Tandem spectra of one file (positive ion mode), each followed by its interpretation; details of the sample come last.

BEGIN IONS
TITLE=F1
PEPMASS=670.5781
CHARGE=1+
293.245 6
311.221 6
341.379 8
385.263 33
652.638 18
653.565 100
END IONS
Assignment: Ion formula probably C43H76NO4+. Another ion of the same compound would help confirm this. RT 3726 s.

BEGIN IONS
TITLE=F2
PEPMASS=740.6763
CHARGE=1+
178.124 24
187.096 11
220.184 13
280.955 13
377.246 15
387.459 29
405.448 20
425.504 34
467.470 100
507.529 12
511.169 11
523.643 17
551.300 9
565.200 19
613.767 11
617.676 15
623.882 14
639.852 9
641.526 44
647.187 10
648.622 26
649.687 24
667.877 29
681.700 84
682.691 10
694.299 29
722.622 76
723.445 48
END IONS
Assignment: Ion formula probably C45H90NO6+. RT 4066 s.

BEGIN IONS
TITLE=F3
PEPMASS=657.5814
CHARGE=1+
93.070 12 C7H9+
95.086 55 C7H11+
97.101 19 C7H13+
107.086 13 C8H11+
109.101 41 C8H13+
111.117 10 C8H15+
119.086 7 C9H11+
121.101 28 C9H13+
123.117 19 C9H15+
133.101 9 C10H13+
135.117 26 C10H15+
137.133 9 C10H17+
147.117 9 C11H15+
149.132 13 C11H17+
161.133 9 C12H17+
163.148 6 C12H19+
175.148 9 C13H19+
187.148 6 C14H19+
201.164 12 C15H21+
215.179 12 C16H23+
262.253 9
263.255 7
265.252 8 C18H33O+
295.242 9 C22H31+
313.253 57 C22H33O+
387.289 10 C25H39O3+
440.381 9
657.581 100 precursor
END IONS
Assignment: Ion formula probably C43H77O4+. Confidence 0.84. RT 3788 s.

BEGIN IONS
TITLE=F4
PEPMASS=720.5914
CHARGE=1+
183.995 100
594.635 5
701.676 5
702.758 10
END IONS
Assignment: Ion formula probably C40H83NO7P+. RT 4472 s.

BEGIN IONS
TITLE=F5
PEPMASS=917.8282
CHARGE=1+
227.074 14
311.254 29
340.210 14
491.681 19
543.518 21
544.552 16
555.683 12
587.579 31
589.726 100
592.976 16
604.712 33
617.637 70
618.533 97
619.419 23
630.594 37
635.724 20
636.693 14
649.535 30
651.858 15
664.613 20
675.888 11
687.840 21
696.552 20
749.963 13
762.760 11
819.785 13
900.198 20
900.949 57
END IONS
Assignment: Ion formula probably C57H109N2O6+. Another ion of the same compound would help confirm this. RT 4258 s.

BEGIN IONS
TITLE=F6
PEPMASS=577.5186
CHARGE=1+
91.054 4 C7H7+
93.070 25 C7H9+
95.086 100 C7H11+
97.065 11 C6H9O+
97.101 34 C7H13+
107.086 23 C8H11+
109.101 61 C8H13+
111.081 4 C7H11O+
111.117 10 C8H15+
121.101 50 C9H13+
123.117 29 C9H15+
135.117 40 C10H15+
137.132 11 C10H17+
145.101 5 C11H13+
149.132 19 C11H17+
151.148 7 C11H19+
163.148 9 C12H19+
165.164 4 C12H21+
247.241 5 C18H31+
261.221 4 C18H29O+
275.237 4 C19H31O+
313.274 9 C19H37O3+
485.472 28 C34H61O+
577.519 6 precursor
END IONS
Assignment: C37H69O4+; most likely C37H70O5 as [M+H-H2O]+. No structure assigned. Class: Glycerolipids. Confidence 0.93. RT 3639 s.

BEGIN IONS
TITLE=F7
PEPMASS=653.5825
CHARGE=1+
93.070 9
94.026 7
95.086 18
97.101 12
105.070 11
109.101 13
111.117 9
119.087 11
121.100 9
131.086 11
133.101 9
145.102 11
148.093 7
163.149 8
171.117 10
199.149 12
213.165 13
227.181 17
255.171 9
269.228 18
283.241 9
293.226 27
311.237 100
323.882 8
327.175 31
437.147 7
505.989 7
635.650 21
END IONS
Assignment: Small ions: 171.117 C13H15+, 163.149 C12H19+, 133.101 C10H13+, 131.086 C10H11+, 111.117 C8H15+, 109.101 C8H13+, 105.070 C8H9+, 97.101 C7H13+, 95.086 C7H11+, 93.070 C7H9+. RT 3605 s.

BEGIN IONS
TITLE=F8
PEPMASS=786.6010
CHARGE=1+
184.024 100 C7H6NO5+
END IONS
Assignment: Ion formula probably C44H85NO8P+. Class: Glycerophospholipids. Confidence 0.80. RT 4470 s.

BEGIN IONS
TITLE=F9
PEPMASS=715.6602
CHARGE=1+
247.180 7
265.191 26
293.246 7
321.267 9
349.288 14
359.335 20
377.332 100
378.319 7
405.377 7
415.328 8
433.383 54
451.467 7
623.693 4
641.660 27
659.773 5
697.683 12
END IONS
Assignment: Ion formula C47H87O4+; adduct and structure open. This scan alone may not settle the call. RT 4041 s.

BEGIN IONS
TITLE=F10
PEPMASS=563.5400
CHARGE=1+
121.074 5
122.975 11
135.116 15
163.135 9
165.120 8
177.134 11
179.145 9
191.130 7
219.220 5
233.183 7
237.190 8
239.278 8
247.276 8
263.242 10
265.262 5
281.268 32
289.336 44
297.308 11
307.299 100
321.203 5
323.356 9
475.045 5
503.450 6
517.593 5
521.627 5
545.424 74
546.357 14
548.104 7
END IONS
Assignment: Ion formula probably C37H71O3+. RT 4455 s.

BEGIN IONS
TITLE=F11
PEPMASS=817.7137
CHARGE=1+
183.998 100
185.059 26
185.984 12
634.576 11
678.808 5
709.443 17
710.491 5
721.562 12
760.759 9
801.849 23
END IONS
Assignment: Ion formula probably C47H98N2O6P+. This scan alone may not settle the call. Much of the strong signal is not assigned to this ion. RT 3867 s.

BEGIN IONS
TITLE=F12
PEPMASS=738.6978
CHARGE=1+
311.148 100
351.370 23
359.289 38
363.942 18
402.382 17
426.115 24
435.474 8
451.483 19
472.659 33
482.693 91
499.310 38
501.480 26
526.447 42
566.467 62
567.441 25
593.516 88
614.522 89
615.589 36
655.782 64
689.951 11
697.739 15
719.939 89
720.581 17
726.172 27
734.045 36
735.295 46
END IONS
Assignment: Ion formula probably C46H92NO5+. RT 4154 s.

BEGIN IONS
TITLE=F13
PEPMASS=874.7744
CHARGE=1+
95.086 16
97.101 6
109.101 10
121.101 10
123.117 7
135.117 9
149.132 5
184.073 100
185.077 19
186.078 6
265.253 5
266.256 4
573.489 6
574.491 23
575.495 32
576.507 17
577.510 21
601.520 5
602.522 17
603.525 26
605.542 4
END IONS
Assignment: Small ions: 149.132 C11H17+, 135.117 C10H15+, 123.117 C9H15+, 121.101 C9H13+, 109.101 C8H13+, 97.101 C7H13+, 95.086 C7H11+. RT 4149 s.

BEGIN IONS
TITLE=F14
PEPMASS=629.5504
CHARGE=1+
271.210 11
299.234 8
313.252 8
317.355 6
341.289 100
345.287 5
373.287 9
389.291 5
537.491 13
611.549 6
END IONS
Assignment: Ion formula probably C41H73O4+. Much of the strong signal is not assigned to this ion. RT 3722 s.

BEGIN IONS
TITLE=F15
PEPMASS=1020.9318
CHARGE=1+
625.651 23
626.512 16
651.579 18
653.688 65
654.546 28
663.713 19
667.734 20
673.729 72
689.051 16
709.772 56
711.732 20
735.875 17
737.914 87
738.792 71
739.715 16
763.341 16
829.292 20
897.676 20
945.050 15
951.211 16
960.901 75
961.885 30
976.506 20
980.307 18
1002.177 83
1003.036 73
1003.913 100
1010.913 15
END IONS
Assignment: Ion formula probably C67H122NO5+. Another ion of the same compound would help confirm this. RT 4384 s.

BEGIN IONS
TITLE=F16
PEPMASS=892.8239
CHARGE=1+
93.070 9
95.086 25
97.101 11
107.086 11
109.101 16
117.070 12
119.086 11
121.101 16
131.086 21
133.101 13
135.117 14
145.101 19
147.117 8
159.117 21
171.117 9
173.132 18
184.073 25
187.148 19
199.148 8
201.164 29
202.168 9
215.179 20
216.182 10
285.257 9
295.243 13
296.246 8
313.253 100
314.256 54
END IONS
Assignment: Small ions: 173.132 C13H17+, 171.117 C13H15+, 159.117 C12H15+, 147.117 C11H15+, 145.101 C11H13+, 135.117 C10H15+, 133.101 C10H13+, 131.086 C10H11+, 121.101 C9H13+, 119.086 C9H11+, 117.070 C9H9+, 109.101 C8H13+, 107.086 C8H11+, 97.101 C7H13+, 95.086 C7H11+, 93.070 C7H9+. RT 4271 s.

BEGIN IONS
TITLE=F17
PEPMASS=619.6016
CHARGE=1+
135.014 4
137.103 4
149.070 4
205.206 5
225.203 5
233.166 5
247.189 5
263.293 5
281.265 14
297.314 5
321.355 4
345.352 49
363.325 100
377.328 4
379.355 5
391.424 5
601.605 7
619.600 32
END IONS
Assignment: Ranked ion formulas (unconfirmed): C41H79O3+ (29% of fragment height). RT 3958 s.

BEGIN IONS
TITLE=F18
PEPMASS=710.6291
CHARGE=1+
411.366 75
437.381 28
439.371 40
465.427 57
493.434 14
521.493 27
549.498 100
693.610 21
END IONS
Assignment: Ion formula probably C43H84NO6+. RT 3916 s.

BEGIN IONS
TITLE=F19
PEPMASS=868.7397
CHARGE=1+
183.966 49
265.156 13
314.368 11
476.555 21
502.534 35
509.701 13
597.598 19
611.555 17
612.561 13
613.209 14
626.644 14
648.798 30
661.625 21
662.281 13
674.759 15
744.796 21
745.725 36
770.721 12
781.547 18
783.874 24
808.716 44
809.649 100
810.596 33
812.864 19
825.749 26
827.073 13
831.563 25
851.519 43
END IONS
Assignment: Ion formula C55H98NO6+; adduct and structure open. RT 4081 s.

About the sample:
Species: Homo sapiens
MS platform: LTQ Orbitrap Velos
This injection: extract: MPLEx chloroform/methanol, organic phase (lipids); treatment: mock infection; strain: Calu-3; time: 36 h; method: lipidomics LC-MS/MS, positive mode, C18 column, LTQ Orbitrap Velos; material: cultured lung cells, lipid extract
Data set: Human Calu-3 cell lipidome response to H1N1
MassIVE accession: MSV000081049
